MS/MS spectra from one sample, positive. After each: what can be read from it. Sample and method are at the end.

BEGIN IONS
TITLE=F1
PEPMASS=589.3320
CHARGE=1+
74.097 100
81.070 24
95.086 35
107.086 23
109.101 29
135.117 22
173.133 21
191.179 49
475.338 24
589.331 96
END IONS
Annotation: Low-mass fragments fit 109.101 C8H13+, 107.086 C8H11+, 95.086 C7H11+. Retention time: 621 s.

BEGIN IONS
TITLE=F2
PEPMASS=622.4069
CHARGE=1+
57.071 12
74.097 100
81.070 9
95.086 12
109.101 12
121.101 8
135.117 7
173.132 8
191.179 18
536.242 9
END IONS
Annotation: Low-mass fragments fit 109.101 C8H13+, 95.086 C7H11+. Retention time: 622 s.

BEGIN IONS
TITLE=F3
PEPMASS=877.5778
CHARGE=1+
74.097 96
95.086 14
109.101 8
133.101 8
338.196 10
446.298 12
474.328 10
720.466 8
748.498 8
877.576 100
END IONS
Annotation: Low-mass fragments fit 109.101 C8H13+, 95.086 C7H11+. Retention time: 622 s.

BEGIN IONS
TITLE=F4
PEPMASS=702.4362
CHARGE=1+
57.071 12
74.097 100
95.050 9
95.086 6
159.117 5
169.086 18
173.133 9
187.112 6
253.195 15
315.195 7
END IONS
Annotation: Ion formula probably C41H61NNaO7+. Another ion of the same compound would help confirm this. Retention time: 622 s.

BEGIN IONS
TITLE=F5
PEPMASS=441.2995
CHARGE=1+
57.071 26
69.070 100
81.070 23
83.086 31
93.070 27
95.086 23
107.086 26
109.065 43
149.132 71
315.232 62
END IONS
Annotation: Ion C28H41O4+, likely [M+H]+ of C28H40O4; structure open. Retention time: 622 s.
Ranked candidates for C28H40O4 [M+H]+: Jiangxienone, CC(C)C(C)C=CC(C)C1CCC2C(=CC(=O)OC3(C)CCC=CC3=O)C(=O)CCC21C 0.17; other 0.83

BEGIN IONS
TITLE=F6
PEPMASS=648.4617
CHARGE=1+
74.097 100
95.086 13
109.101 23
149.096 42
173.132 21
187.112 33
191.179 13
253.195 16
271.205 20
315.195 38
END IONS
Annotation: Fragment formulas: 315.195 C20H27O3+, 271.205 C19H27O+, 253.195 C19H25+, 187.112 C13H15O+, 149.096 C10H13O+, 109.101 C8H13+. Ion formula probably C41H62NO5+. Retention time: 623 s.

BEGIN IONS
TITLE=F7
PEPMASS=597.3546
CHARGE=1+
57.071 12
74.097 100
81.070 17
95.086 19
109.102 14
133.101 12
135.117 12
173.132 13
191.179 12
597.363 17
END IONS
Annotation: Low-mass fragments fit 109.102 C8H13+, 95.086 C7H11+, 81.070 C6H9+. Retention time: 623 s.

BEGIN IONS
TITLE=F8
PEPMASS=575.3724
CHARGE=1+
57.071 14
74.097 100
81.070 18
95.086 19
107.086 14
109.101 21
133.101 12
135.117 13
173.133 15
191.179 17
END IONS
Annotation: Low-mass fragments fit 109.101 C8H13+, 95.086 C7H11+, 81.070 C6H9+. Retention time: 623 s.

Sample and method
Source given for the study: environmental samples
MS platform: Q Exactive HF
Preparation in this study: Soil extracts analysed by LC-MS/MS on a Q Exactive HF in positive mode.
Material: forest soil
Setting: forest
Method: positive mode LC-MS/MS, Q Exactive HF
Data set: Tuebingen Forest Soil Meta-Metabolome
Accession: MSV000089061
